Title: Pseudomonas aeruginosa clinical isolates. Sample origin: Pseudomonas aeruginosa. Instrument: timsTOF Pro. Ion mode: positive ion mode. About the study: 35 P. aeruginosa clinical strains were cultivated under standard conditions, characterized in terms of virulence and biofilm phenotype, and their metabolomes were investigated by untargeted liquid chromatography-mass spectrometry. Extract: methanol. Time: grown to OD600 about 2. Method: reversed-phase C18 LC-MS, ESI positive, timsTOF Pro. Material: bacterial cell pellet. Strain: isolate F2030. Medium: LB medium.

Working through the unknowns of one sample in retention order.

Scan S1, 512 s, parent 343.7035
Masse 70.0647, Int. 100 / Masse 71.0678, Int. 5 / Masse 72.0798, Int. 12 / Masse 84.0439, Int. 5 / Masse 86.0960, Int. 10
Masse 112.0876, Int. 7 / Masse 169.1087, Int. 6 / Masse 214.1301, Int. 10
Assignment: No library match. No formula scored well. Small ions: 86.0960 C5H12N+, 70.0647 C4H8N+. Often a marker: 70.0647 (proline immonium); isomers are possible.

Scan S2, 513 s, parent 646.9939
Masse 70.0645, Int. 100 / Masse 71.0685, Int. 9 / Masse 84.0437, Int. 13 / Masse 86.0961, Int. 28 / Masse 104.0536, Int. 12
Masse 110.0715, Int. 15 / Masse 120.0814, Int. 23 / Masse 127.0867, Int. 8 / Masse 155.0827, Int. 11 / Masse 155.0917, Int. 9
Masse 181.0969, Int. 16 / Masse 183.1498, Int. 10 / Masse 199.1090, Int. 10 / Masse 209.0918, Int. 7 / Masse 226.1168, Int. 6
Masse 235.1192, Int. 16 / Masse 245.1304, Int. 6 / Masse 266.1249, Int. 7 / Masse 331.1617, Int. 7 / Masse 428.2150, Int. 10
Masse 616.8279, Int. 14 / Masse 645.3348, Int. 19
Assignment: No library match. No formula scored well. Small ions: 127.0867 C6H11N2O+, 120.0814 C8H10N+, 110.0715 C5H8N3+, 86.0961 C5H12N+. Often a marker: 120.0814 (phenylalanine immonium), 110.0715 (histidine immonium), 86.0961 (leucine or isoleucine immonium); isomers are possible.

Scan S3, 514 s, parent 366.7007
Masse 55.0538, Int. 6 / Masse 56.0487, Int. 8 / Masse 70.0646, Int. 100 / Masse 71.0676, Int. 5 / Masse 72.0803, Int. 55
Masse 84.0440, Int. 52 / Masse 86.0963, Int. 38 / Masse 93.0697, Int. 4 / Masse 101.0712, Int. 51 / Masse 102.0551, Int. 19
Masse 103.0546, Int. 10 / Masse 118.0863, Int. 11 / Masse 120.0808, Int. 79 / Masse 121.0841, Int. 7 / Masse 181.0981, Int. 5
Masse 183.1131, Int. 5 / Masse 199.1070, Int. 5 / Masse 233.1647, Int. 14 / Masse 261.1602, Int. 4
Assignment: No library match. No formula scored well. Small ions: 120.0808 C8H10N+, 118.0863 C5H12NO2+, 103.0546 C8H7+, 102.0551 C4H8NO2+, 101.0712 C4H9N2O+, 86.0963 C5H12N+, 84.0440 C4H6NO+, 72.0803 C4H10N+, 70.0646 C4H8N+, 55.0538 C4H7+. Often a marker: 120.0808 (phenylalanine immonium), 86.0963 (leucine or isoleucine immonium), 84.0440 (glutamate or glutamine fragment); isomers are possible.

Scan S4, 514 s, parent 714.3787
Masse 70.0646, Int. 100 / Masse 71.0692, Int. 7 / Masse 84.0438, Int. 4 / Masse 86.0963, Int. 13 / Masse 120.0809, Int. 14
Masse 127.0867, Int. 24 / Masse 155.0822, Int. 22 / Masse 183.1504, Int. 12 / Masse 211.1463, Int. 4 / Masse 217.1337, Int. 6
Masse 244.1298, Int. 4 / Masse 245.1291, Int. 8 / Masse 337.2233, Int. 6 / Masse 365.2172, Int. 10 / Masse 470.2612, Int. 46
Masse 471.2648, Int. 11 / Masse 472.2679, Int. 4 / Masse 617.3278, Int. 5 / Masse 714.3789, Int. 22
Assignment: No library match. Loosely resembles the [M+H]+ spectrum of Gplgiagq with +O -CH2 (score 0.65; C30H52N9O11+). No formula scored well. Small ions: 155.0822 C7H11N2O2+, 127.0867 C6H11N2O+, 120.0809 C8H10N+, 86.0963 C5H12N+, 70.0646 C4H8N+. Often a marker: 70.0646 (proline immonium); isomers are possible.

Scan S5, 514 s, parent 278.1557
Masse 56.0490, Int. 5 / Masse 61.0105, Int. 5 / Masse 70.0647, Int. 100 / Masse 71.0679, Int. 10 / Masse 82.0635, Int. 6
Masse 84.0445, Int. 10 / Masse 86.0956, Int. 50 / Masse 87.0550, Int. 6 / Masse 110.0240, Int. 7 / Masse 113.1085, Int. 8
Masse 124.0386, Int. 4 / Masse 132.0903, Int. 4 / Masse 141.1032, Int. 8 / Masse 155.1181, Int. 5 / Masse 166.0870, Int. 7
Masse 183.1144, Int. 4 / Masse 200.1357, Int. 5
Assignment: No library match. No formula scored well. Small ions: 84.0445 C4H6NO+, 70.0647 C4H8N+, 56.0490 C3H6N+. Often a marker: 70.0647 (proline immonium); isomers are possible.

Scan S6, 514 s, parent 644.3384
Masse 70.0647, Int. 100 "C4H8N+" / Masse 72.0808, Int. 7 "C4H10N+" / Masse 84.0439, Int. 7 "C4H6NO+" / Masse 86.0960, Int. 21 "C5H12N+" / Masse 104.0534, Int. 6
Masse 110.0722, Int. 12 "C5H8N3+" / Masse 120.0808, Int. 17 "C8H10N+" / Masse 127.0869, Int. 22 "C6H11N2O+" / Masse 155.0822, Int. 10 "C7H11N2O2+" / Masse 155.0916, Int. 6
Masse 183.1488, Int. 14 "C10H19N2O+" / Masse 211.1447, Int. 17 "C11H19N2O2+" / Masse 212.1422, Int. 4 / Masse 217.1349, Int. 5 / Masse 302.1482, Int. 4
Masse 343.1976, Int. 26 "C15H27N4O5+" / Masse 399.2029, Int. 4 / Masse 644.3392, Int. 6 "precursor"
Assignment: C31H46N7O8+; most likely C31H45N7O8 as [M+H]+. No structure assigned. This scan alone may not settle the call.

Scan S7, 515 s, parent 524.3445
Masse 70.0647, Int. 100 "C4H8N+" / Masse 71.0677, Int. 7 / Masse 72.0801, Int. 27 "C4H10N+" / Masse 86.0963, Int. 34 "C5H12N+" / Masse 110.0720, Int. 4 "C5H8N3+"
Masse 116.0707, Int. 23 "C5H10NO2+" / Masse 120.0808, Int. 6 "C8H10N+" / Masse 169.1336, Int. 34 "C9H17N2O+" / Masse 185.1657, Int. 12 "C10H21N2O+" / Masse 197.1284, Int. 59 "C10H17N2O2+"
Masse 198.1320, Int. 6 / Masse 213.1234, Int. 11 "C10H17N2O3+" / Masse 213.1601, Int. 7 "C11H21N2O2+" / Masse 215.1392, Int. 4 "C10H19N2O3+" / Masse 310.2128, Int. 8 "C16H28N3O3+"
Masse 312.1915, Int. 14 "C15H26N3O4+"
Assignment: [M+H]+ of C26H45N5O6; a weak lead is CC(C)CC(NC(=O)C(N)C(C)C)C(=O)N1CCCC1C(=O)NC(C(=O)N1CCCC1C(=O)O)C(C)C or something close to it. Class: Polypeptides.
Candidates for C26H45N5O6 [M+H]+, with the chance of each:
  CC(C)CC(NC(=O)C(N)C(C)C)C(=O)N1CCCC1C(=O)NC(C(=O)N1CCCC1C(=O)O)C(C)C: 59%
  CCC(C)C(NC(=O)C(N)C(C)C)C(=O)N1CCCC1C(=O)NC(C(=O)N1CCCC1C(=O)O)C(C)C (in silico): 3%
  not listed: 38%

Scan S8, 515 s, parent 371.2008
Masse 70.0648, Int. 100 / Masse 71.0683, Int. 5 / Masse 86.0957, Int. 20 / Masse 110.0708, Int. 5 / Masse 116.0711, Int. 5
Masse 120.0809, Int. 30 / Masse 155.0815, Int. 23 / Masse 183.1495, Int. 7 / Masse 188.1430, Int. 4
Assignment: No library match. No formula scored well. Small ions: 155.0815 C7H11N2O2+, 120.0809 C8H10N+, 110.0708 C5H8N3+, 70.0648 C4H8N+. Often a marker: 120.0809 (phenylalanine immonium), 70.0648 (proline immonium); isomers are possible.

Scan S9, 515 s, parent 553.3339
Masse 70.0644, Int. 39 "C4H8N+" / Masse 86.0958, Int. 15 "C5H12N+" / Masse 200.1394, Int. 32 "C9H18N3O2+" / Masse 228.1345, Int. 20 "C10H18N3O3+" / Masse 229.1549, Int. 31 "C11H21N2O3+"
Masse 326.2085, Int. 100 "C16H28N3O4+" / Masse 327.2114, Int. 18
Assignment: [M+H]+ of C26H44N6O7; a weak lead is CCC(C)C(NC(=O)C(N)CC(N)=O)C(=O)N1CCCC1C(=O)N1CCCC1C(=O)NC(CC(C)C)C(=O)O or something close to it.
Candidates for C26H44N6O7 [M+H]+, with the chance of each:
  CCC(C)C(NC(=O)C(N)CC(N)=O)C(=O)N1CCCC1C(=O)N1CCCC1C(=O)NC(CC(C)C)C(=O)O: 30%
  CCC(C)C(NC(=O)C1CCCN1C(=O)C1CCCN1C(=O)C(NC(=O)C(N)CC(N)=O)C(C)CC)C(=O)O (in silico): 10%
  not listed: 60%

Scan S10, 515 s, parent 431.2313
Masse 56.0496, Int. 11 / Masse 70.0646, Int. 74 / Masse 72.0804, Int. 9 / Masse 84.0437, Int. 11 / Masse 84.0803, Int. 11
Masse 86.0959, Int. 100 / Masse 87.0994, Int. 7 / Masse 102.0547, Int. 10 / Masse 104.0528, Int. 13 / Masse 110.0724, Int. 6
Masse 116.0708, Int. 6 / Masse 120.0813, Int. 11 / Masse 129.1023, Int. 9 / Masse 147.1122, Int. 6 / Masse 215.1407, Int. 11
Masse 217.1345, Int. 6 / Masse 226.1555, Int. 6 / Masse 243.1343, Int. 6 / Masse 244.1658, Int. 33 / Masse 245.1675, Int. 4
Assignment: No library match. Formula candidates: C19H33N6NaO2P+ 0.10. Small ions: 147.1122 C6H15N2O2+, 129.1023 C6H13N2O+, 120.0813 C8H10N+, 116.0708 C5H10NO2+, 102.0547 C4H8NO2+, 86.0959 C5H12N+, 84.0803 C5H10N+, 72.0804 C4H10N+, 70.0646 C4H8N+, 56.0496 C3H6N+. Often a marker: 86.0959 (leucine or isoleucine immonium), 70.0646 (proline immonium); isomers are possible.

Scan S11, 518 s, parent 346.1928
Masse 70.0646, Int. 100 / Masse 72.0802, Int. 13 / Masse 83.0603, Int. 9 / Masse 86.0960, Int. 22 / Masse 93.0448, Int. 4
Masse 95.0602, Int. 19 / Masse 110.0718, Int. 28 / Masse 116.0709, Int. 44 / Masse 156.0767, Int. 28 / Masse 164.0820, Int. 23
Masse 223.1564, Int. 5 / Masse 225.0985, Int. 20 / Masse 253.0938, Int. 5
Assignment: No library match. Formula candidates: C19H25FN3O2+ 0.31. Small ions: 116.0709 C5H10NO2+, 95.0602 C5H7N2+, 86.0960 C5H12N+, 83.0603 C4H7N2+, 72.0802 C4H10N+, 70.0646 C4H8N+. Often a marker: 86.0960 (leucine or isoleucine immonium), 70.0646 (proline immonium); isomers are possible.

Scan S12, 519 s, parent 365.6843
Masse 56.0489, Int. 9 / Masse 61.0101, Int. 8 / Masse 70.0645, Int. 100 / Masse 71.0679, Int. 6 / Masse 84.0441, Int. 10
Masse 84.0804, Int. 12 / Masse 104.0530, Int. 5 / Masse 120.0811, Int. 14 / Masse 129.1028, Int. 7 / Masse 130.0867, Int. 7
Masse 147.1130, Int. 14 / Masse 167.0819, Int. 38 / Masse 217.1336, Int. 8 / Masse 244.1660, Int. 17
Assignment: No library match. No formula scored well. Small ions: 147.1130 C6H15N2O2+, 130.0867 C6H12NO2+, 129.1028 C6H13N2O+, 120.0811 C8H10N+, 84.0804 C5H10N+, 84.0441 C4H6NO+, 70.0645 C4H8N+, 56.0489 C3H6N+. Often a marker: 70.0645 (proline immonium); isomers are possible.

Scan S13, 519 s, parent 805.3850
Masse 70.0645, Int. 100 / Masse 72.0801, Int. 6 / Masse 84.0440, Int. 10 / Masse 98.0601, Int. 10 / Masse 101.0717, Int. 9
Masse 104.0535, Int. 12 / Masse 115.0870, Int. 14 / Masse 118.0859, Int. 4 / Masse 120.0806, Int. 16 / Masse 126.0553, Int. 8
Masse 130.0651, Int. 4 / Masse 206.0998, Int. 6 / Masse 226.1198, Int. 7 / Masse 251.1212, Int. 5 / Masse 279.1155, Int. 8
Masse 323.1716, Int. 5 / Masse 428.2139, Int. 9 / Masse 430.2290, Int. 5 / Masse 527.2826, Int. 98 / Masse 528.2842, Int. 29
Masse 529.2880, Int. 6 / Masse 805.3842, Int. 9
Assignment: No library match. No formula scored well. Small ions: 126.0553 C6H8NO2+, 120.0806 C8H10N+, 115.0870 C5H11N2O+, 98.0601 C5H8NO+, 84.0440 C4H6NO+. Often a marker: 120.0806 (phenylalanine immonium); isomers are possible.

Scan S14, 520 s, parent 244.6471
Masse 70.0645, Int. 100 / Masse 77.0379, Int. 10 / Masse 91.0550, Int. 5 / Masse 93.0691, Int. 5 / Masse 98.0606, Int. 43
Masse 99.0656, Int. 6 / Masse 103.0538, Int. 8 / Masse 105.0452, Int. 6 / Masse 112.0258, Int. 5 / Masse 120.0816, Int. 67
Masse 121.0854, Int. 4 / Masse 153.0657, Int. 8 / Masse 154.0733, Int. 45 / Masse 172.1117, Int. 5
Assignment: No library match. No formula scored well.

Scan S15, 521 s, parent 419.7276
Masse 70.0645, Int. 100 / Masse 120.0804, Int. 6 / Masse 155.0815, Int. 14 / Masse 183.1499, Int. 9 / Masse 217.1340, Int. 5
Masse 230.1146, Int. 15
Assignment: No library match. No formula scored well. Small ions: 155.0815 C7H11N2O2+, 120.0804 C8H10N+.
